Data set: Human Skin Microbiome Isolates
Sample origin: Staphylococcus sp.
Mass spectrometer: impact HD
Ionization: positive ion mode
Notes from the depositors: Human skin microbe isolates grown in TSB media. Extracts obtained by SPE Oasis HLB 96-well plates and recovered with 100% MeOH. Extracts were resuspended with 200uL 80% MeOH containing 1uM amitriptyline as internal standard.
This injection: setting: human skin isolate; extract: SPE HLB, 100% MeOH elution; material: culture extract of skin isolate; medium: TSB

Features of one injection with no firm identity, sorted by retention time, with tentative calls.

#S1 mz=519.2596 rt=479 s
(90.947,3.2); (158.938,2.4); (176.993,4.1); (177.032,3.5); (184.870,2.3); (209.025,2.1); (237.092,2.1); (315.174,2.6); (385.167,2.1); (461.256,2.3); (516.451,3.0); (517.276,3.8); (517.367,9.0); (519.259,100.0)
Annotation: Tentative composition C27H34F3N4O3+. A better scan would help confirm this.

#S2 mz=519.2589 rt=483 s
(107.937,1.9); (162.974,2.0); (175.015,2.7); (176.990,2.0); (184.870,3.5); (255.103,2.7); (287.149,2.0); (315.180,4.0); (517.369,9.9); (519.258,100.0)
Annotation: Tentative composition C27H34F3N4O3+. A better scan would help confirm this.

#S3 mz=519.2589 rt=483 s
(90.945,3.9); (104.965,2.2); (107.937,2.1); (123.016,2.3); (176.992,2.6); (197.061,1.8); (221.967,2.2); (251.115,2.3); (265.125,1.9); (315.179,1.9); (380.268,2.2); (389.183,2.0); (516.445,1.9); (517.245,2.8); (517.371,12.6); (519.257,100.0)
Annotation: Tentative composition C27H34F3N4O3+. A better scan would help confirm this.
